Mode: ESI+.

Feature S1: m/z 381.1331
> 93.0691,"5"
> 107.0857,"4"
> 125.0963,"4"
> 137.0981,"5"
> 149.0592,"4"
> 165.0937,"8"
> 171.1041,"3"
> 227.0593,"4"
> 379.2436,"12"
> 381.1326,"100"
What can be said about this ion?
Ion formula probably C20H22NaO6+. This scan alone may not settle the call. (p = 0.75). Eluted at 6.6 min.
Peak formulas, by exact mass: m/z 107.0857 C8H11+; m/z 125.0963 C8H13O+; m/z 137.0981 C9H13O+; m/z 381.1326 C20H22NaO6+ precursor

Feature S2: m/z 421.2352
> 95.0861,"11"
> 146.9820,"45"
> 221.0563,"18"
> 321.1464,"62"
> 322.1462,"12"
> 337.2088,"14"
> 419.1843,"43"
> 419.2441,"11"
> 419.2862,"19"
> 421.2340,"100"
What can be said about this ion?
[M+Na]+ of C18H39O7P; best candidate, uncertain: Tri(butoxyethyl)phosphate, CCCCOCCOP(=O)(OCCOCCCC)OCCOCCCC. (p = 0.58). Eluted at 7.4 min.
Peak formulas, by exact mass: m/z 95.0861 C7H11+; m/z 146.9820 C2H5NaO4P+; m/z 321.1464 C12H27NaO6P+; m/z 421.2340 C18H39NaO7P+ precursor
Possible structures for C18H39O7P [M+Na]+ (probability): Tri(butoxyethyl)phosphate, CCCCOCCOP(=O)(OCCOCCCC)OCCOCCCC 0.62; not listed 0.38

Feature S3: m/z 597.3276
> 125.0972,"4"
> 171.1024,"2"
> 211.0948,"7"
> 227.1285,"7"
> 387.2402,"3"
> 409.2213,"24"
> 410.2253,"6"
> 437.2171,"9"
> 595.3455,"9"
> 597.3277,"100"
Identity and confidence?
Ion formula probably C29H50NaO11+. Eluted at 6.3 min.
Peak formulas, by exact mass: m/z 125.0972 C8H13O+; m/z 171.1024 C9H15O3+; m/z 437.2171 C21H34NaO8+; m/z 597.3277 C29H50NaO11+ precursor

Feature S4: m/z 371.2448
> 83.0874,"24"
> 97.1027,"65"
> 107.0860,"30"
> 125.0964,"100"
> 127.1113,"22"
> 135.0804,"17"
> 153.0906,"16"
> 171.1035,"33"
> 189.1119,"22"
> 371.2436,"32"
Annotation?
Ion formula probably C20H35O6+. This scan alone may not settle the call. (p = 0.78). Eluted at 6.7 min.
Peak formulas, by exact mass: m/z 83.0874 C6H11+; m/z 97.1027 C7H13+; m/z 107.0860 C8H11+; m/z 125.0964 C8H13O+; m/z 127.1113 C8H15O+; m/z 135.0804 C9H11O+; m/z 153.0906 C9H13O2+; m/z 171.1035 C9H15O3+; m/z 189.1119 C9H17O4+; m/z 371.2436 C20H35O6+ precursor

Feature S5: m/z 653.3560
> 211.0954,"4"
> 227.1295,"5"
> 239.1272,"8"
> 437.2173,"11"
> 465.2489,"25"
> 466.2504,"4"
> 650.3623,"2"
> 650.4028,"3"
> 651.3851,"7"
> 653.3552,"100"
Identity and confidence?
Ion formula probably C32H54NaO12+. (p = 0.57). Eluted at 7.2 min.
Peak formulas, by exact mass: m/z 227.1295 C12H19O4+; m/z 653.3552 C32H54NaO12+ precursor

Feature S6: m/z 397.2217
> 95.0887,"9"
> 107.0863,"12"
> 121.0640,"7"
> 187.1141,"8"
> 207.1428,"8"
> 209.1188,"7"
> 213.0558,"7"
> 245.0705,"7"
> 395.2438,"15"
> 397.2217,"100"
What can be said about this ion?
Ion formula probably C21H33O7+. This scan alone may not settle the call. (p = 0.71). Eluted at 6.5 min.
Peak formulas, by exact mass: m/z 107.0863 C8H11+; m/z 121.0640 C8H9O+; m/z 187.1141 C13H15O+; m/z 209.1188 C12H17O3+; m/z 213.0558 C13H9O3+; m/z 397.2217 C21H33O7+ precursor

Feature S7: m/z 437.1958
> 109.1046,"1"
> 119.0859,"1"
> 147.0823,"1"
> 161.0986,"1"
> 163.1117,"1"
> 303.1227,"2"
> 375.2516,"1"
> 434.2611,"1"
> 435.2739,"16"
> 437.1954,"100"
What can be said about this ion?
Ion formula probably C24H30NaO6+. This scan alone may not settle the call. Eluted at 6.4 min.

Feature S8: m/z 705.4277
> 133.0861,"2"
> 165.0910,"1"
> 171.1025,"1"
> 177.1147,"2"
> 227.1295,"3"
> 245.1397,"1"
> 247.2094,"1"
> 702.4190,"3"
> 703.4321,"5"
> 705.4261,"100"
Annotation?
Ion formula probably C32H65O16+. (p = 0.56). Eluted at 7.5 min.
Peak formulas, by exact mass: m/z 133.0861 C6H13O3+; m/z 165.0910 C10H13O2+; m/z 171.1025 C9H15O3+; m/z 227.1295 C12H19O4+; m/z 245.1397 C12H21O5+; m/z 705.4261 C32H65O16+ precursor

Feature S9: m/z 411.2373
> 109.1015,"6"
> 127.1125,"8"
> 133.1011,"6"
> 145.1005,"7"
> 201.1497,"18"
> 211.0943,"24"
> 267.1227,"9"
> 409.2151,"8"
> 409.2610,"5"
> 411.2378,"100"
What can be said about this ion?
Ion formula probably C20H36NaO7+. Eluted at 6.6 min.
Peak formulas, by exact mass: m/z 109.1015 C8H13+; m/z 127.1125 C8H15O+; m/z 133.1011 C10H13+; m/z 201.1497 C11H21O3+; m/z 211.0943 C9H16NaO4+; m/z 267.1227 C12H20NaO5+; m/z 411.2378 C20H36NaO7+ precursor

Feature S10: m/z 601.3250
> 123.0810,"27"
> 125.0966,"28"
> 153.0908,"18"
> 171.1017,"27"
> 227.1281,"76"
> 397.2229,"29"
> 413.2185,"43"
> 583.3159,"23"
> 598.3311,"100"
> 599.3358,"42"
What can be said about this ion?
Likely formula C30H48O12 ([M+H]+, ion C30H49O12+). This scan alone may not settle the call. (p = 0.82). Eluted at 6.3 min.
Peak formulas, by exact mass: m/z 123.0810 C8H11O+; m/z 125.0966 C8H13O+; m/z 153.0908 C9H13O2+; m/z 171.1017 C9H15O3+; m/z 227.1281 C12H19O4+; m/z 397.2229 C21H33O7+; m/z 413.2185 C21H33O8+; m/z 583.3159 C30H47O11+ loss of H2O

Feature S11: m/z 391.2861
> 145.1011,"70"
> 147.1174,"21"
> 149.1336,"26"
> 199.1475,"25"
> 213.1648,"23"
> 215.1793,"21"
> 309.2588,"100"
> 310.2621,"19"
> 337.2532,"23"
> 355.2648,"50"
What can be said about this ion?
[M+H]+ of C24H38O4; best candidate, uncertain: 12-Ketolithocholic acid, CC(CCC(=O)O)C1CCC2C3CCC4CC(O)CCC4(C)C3CC(=O)C12C. (p = 0.56). Eluted at 6.2 min.
Peak formulas, by exact mass: m/z 145.1011 C11H13+; m/z 147.1174 C11H15+; m/z 149.1336 C11H17+; m/z 199.1475 C15H19+; m/z 213.1648 C16H21+; m/z 215.1793 C16H23+; m/z 309.2588 C23H33+ loss of CH6O4; m/z 337.2532 C24H33O+ loss of 3 H2O; m/z 355.2648 C24H35O2+ loss of 2 H2O
Possible structures for C24H38O4 [M+H]+ (probability): 12-Ketolithocholic acid, CC(CCC(=O)O)C1CCC2C3CCC4CC(O)CCC4(C)C3CC(=O)C12C 0.56; CC(CC(O)C(=O)O)C1CCC2C3CCC4CCCCC4(C)C3CC(=O)C12C 0.05; 7beta-Hydroxy-12-oxo-5beta-cholan-24-oic Acid, CC(CCC(=O)O)C1CCC2C3C(O)CC4CCCCC4(C)C3CC(=O)C12C 0.04; not listed 0.35

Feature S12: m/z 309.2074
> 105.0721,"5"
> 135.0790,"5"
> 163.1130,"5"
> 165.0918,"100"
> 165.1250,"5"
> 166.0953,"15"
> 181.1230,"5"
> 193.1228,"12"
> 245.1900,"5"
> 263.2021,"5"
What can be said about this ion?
Ion formula probably C18H29O4+. This scan alone may not settle the call. (p = 0.59). Eluted at 7.0 min.
Peak formulas, by exact mass: m/z 135.0790 C9H11O+; m/z 163.1130 C11H15O+; m/z 165.0918 C10H13O2+; m/z 181.1230 C11H17O2+; m/z 193.1228 C12H17O2+; m/z 245.1900 C17H25O+ loss of CH2O2 + H2O; m/z 263.2021 C17H27O2+ loss of CH2O2

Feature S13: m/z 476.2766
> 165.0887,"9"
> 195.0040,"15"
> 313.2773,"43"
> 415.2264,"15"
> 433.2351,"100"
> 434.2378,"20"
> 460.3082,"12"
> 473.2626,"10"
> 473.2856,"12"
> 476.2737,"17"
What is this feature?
Probably LPE 16:0, C21H44NO7P, as [M+Na]+. (p = 0.87). Eluted at 7.0 min.
Peak formulas, by exact mass: m/z 165.0887 C8H14NaO2+; m/z 313.2773 C19H37O3+; m/z 415.2264 C19H37NaO6P+ loss of C2H7NO; m/z 433.2351 C19H39NaO7P+ loss of C2H5N; m/z 476.2737 C21H44NNaO7P+ precursor

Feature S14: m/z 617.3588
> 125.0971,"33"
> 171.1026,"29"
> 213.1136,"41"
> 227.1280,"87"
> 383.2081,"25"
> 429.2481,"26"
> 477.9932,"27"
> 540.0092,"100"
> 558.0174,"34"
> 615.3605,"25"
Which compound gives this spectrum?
Ion formula probably C31H53O12+. (p = 0.50). Eluted at 7.0 min.
Peak formulas, by exact mass: m/z 125.0971 C8H13O+; m/z 171.1026 C9H15O3+; m/z 213.1136 C11H17O4+; m/z 227.1280 C12H19O4+; m/z 383.2081 C20H31O7+; m/z 429.2481 C22H37O8+

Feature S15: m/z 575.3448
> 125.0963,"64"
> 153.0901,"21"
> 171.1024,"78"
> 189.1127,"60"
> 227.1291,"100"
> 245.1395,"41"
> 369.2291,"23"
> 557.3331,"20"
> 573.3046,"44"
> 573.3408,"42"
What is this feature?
Ion formula probably C29H51O11+. Eluted at 6.6 min.
Peak formulas, by exact mass: m/z 125.0963 C8H13O+; m/z 153.0901 C9H13O2+; m/z 171.1024 C9H15O3+; m/z 189.1127 C9H17O4+; m/z 227.1291 C12H19O4+; m/z 245.1395 C12H21O5+; m/z 369.2291 C20H33O6+; m/z 557.3331 C29H49O10+ loss of H2O

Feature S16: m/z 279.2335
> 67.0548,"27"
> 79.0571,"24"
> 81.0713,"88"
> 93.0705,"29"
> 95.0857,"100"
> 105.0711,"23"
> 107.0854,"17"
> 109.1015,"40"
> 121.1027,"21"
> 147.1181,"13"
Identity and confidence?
Probably FA 18:3, C18H30O2, as [M+H]+. (p = 0.81). Eluted at 7.1 min.
Peak formulas, by exact mass: m/z 67.0548 C5H7+; m/z 81.0713 C6H9+; m/z 93.0705 C7H9+; m/z 95.0857 C7H11+; m/z 105.0711 C8H9+; m/z 107.0854 C8H11+; m/z 109.1015 C8H13+; m/z 121.1027 C9H13+; m/z 147.1181 C11H15+

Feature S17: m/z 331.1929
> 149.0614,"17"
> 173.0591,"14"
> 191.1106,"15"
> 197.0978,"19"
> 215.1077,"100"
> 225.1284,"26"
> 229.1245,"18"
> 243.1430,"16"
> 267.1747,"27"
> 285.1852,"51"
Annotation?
[M+H]+ of C20H26O4; best candidate, uncertain: Carnosol, CC(C)c1cc2c(c(O)c1O)C13CCCC(C)(C)C1CC2OC3=O. (p = 0.63). Eluted at 6.7 min.
Peak formulas, by exact mass: m/z 149.0614 C9H9O2+; m/z 173.0591 C11H9O2+; m/z 197.0978 C14H13O+; m/z 215.1077 C14H15O2+; m/z 225.1284 C16H17O+; m/z 229.1245 C15H17O2+; m/z 267.1747 C19H23O+ loss of CH2O2 + H2O; m/z 285.1852 C19H25O2+ loss of CH2O2
Possible structures for C20H26O4 [M+H]+ (probability): Carnosol, CC(C)c1cc2c(c(O)c1O)C13CCCC(C)(C)C1CC2OC3=O 0.63; CC(C)c1cc2c(c(O)c1O)C1C3CCC(C)(C)C1CC2OC3=O 0.05; CC(C)c1cc(O)c2c(c1O)C1CC3C(C)(C)CCCC23C(=O)O1 0.04; CC(C)C1=CC(=O)C2=C(CCC3C(C)(C)CCCC23C(=O)O)C1=O 0.03; not listed 0.25

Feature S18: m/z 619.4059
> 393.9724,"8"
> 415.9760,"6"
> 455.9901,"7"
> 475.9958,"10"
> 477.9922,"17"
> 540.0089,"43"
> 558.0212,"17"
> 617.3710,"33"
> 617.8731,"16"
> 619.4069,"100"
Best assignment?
Ion formula probably C30H60NaO11+. Much of the strong signal is not assigned to this ion. Eluted at 7.5 min.

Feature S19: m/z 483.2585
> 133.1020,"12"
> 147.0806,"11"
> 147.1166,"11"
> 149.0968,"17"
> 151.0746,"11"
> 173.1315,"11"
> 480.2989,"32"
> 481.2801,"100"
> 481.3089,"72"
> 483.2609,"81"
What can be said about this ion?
Composition C23H40NaO9+; not identified further. This scan alone may not settle the call. Much of the strong signal is not assigned to this ion. Eluted at 6.4 min.

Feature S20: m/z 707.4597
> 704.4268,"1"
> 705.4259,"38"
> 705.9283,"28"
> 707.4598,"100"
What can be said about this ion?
Ion formula probably C35H68N2O10P+. Another ion of the same compound would help confirm this. Eluted at 7.5 min.

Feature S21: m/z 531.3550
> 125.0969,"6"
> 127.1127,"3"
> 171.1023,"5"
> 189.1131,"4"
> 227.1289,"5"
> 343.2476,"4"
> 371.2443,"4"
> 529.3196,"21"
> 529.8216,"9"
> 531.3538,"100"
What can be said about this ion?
Ion formula probably C28H51O9+. (p = 0.52). Eluted at 7.5 min.
Peak formulas, by exact mass: m/z 125.0969 C8H13O+; m/z 127.1127 C8H15O+; m/z 171.1023 C9H15O3+; m/z 189.1131 C9H17O4+; m/z 227.1289 C12H19O4+; m/z 343.2476 C19H35O5+; m/z 371.2443 C20H35O6+; m/z 531.3538 C28H51O9+ precursor

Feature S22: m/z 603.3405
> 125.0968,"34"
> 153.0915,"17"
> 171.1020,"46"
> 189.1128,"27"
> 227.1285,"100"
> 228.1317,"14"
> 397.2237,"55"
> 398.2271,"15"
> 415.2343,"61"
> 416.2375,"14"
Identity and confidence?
Ion formula probably C30H51O12+. Eluted at 6.4 min.
Peak formulas, by exact mass: m/z 125.0968 C8H13O+; m/z 153.0915 C9H13O2+; m/z 171.1020 C9H15O3+; m/z 189.1128 C9H17O4+; m/z 227.1285 C12H19O4+; m/z 397.2237 C21H33O7+; m/z 415.2343 C21H35O8+

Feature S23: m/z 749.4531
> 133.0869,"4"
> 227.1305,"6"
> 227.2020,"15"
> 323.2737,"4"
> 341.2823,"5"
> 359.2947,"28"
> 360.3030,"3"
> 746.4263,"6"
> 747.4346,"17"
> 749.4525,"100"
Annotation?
Ion formula probably C41H65O12+. This scan alone may not settle the call. (p = 0.75). Eluted at 7.5 min.
Peak formulas, by exact mass: m/z 227.1305 C12H19O4+; m/z 227.2020 C14H27O2+; m/z 323.2737 C24H35+; m/z 341.2823 C24H37O+; m/z 359.2947 C24H39O2+; m/z 749.4525 C41H65O12+ precursor

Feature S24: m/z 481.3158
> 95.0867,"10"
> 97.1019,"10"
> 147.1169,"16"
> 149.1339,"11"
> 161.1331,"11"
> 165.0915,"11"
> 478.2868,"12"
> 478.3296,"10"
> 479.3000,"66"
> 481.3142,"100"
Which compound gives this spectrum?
Ion formula probably C25H46NaO7+. The call may need more than this one scan. (p = 0.51). Eluted at 6.9 min.
Peak formulas, by exact mass: m/z 95.0867 C7H11+; m/z 97.1019 C7H13+; m/z 147.1169 C11H15+; m/z 149.1339 C11H17+; m/z 161.1331 C12H17+; m/z 165.0915 C10H13O2+; m/z 481.3142 C25H46NaO7+ precursor

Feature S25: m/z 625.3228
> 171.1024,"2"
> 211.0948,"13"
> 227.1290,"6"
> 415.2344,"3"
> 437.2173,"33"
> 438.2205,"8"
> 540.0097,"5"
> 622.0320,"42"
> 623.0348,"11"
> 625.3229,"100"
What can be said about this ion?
Ion formula probably C30H50NaO12+. This scan alone may not settle the call. Eluted at 6.4 min.

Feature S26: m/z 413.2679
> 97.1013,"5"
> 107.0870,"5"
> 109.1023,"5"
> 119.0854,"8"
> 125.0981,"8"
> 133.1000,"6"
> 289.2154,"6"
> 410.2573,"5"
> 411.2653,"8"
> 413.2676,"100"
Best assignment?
Likely formula C24H38O4 ([M+Na]+, ion C24H38NaO4+). This scan alone may not settle the call. (p = 0.74). Eluted at 6.2 min.
Peak formulas, by exact mass: m/z 97.1013 C7H13+; m/z 107.0870 C8H11+; m/z 109.1023 C8H13+; m/z 119.0854 C9H11+; m/z 125.0981 C8H13O+
Possible structures for C24H38O4 [M+Na]+ (probability): Apocholic acid, CC(CCC(=O)O)C1CCC2=C3CCC4CC(O)CCC4(C)C3CC(O)C21C 0.19; 7alpha-hydroxy-3-oxo-5beta-cholan-24-oate, CC(CCC(=O)O)C1CCC2C3C(O)CC4CC(=O)CCC4(C)C3CCC12C 0.13; CC(CCC(=O)O)C1CCC2C3CC(=O)C4CC(O)CCC4(C)C3CCC12C 0.09; not listed 0.59

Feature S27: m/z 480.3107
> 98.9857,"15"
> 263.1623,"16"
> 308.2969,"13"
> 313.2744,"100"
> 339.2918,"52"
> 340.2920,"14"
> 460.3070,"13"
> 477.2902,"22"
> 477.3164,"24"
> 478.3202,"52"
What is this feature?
A weak lead: LPE 18:1, C23H46NO7P, [M+H]+. (p = 0.62). Eluted at 7.2 min.
Peak formulas, by exact mass: m/z 98.9857 H4O4P+; m/z 263.1623 C16H23O3+; m/z 308.2969 C20H38NO+; m/z 313.2744 C19H37O3+; m/z 339.2918 C21H39O3+

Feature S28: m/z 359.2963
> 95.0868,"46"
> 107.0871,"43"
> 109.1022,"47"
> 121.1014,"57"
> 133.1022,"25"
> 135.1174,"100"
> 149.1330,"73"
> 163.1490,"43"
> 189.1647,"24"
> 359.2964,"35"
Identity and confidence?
[M+H-H2O]+ of C24H40O3; best candidate, uncertain: Lithocholic acid, CC(CCC(=O)O)C1CCC2C3CCC4CC(O)CCC4(C)C3CCC12C. (p = 0.60). Eluted at 7.5 min.
Peak formulas, by exact mass: m/z 95.0868 C7H11+; m/z 107.0871 C8H11+; m/z 109.1022 C8H13+; m/z 121.1014 C9H13+; m/z 133.1022 C10H13+; m/z 135.1174 C10H15+; m/z 149.1330 C11H17+; m/z 163.1490 C12H19+; m/z 189.1647 C14H21+; m/z 359.2964 C24H39O2+ precursor
Possible structures for C24H40O3 [M+H-H2O]+ (probability): Lithocholic acid, CC(CCC(=O)O)C1CCC2C3CCC4CC(O)CCC4(C)C3CCC12C 0.60; CC(CCC(=O)O)C1CCC2C3CCC4CCCC(O)C4(C)C3CCC12C 0.04; 7alpha-Hydroxy-5beta-cholan-24-oic Acid, CC(CCC(=O)O)C1CCC2C3C(O)CC4CCCCC4(C)C3CCC12C 0.03; not listed 0.33

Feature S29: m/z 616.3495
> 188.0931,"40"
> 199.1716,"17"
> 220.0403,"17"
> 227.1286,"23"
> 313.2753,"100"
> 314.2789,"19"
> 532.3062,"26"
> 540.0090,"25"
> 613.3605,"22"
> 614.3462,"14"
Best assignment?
Likely formula C27H54NO12P ([M+H]+, ion C27H55NO12P+). This scan alone may not settle the call. (p = 0.85). Eluted at 6.8 min.
Peak formulas, by exact mass: m/z 188.0931 C8H14NO4+; m/z 199.1716 C12H23O2+; m/z 227.1286 C12H19O4+; m/z 313.2753 C19H37O3+; m/z 532.3062 C26H47NO8P+ loss of CH8O4
Possible structures for C27H54NO12P [M+H]+ (probability): CCCCCCCCCCCCCCCC(=O)OCC(O)COP(=O)(O)OCCNCC1(O)OCC(O)C(O)C1O 0.37; CCCCCCCCCCCCCCCC(=O)OC(CO)COP(=O)(O)OCCNCC1(O)OCC(O)C(O)C1O 0.12; not listed 0.51

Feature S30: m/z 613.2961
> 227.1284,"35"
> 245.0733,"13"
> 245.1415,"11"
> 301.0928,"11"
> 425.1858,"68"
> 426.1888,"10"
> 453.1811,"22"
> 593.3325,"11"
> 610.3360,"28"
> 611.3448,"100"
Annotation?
Ion formula probably C29H50KO11+. Another ion of the same compound would help confirm this. Much of the strong signal is not assigned to this ion. Eluted at 6.3 min.

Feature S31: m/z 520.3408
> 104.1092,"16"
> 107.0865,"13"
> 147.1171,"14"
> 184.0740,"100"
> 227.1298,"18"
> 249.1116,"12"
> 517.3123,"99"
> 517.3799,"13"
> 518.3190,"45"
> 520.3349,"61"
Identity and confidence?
A weak lead: LPC 18:2, C26H50NO7P, [M+H]+. (p = 0.56). Eluted at 6.9 min.
Peak formulas, by exact mass: m/z 104.1092 C5H14NO+; m/z 107.0865 C8H11+; m/z 147.1171 C11H15+; m/z 227.1298 C12H19O4+; m/z 249.1116 C14H17O4+; m/z 520.3349 C26H51NO7P+ precursor

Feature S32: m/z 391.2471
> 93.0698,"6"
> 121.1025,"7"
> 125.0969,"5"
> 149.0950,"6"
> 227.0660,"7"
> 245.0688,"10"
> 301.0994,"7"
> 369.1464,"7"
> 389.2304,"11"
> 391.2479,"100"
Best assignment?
Ion formula probably C21H36NaO5+. This scan alone may not settle the call. Eluted at 6.9 min.

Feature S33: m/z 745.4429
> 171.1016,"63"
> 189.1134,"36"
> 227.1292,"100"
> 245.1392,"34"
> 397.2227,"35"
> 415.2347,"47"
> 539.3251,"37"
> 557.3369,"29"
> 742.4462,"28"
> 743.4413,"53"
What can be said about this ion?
Ion formula probably C38H65O14+. (p = 0.50). Eluted at 7.3 min.
Peak formulas, by exact mass: m/z 171.1016 C9H15O3+; m/z 189.1134 C9H17O4+; m/z 227.1292 C12H19O4+; m/z 245.1392 C12H21O5+; m/z 397.2227 C21H33O7+; m/z 415.2347 C21H35O8+; m/z 539.3251 C29H47O9+; m/z 557.3369 C29H49O10+

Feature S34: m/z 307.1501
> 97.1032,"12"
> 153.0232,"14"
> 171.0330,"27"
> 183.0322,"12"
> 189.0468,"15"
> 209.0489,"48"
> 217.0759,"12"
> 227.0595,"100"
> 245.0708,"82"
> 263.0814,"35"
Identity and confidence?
Probably not a sample metabolite as such: calcium adduct ion, CaC12H29NO3S+. (p = 0.56). Eluted at 6.3 min.

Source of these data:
Organism or sample type: Homo sapiens
MS platform: maXis
Preparation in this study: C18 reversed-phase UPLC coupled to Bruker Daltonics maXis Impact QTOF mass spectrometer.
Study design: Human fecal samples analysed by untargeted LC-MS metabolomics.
Material: feces
Method: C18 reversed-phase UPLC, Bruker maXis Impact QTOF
Dataset: ONR - Human- QTOF
Repository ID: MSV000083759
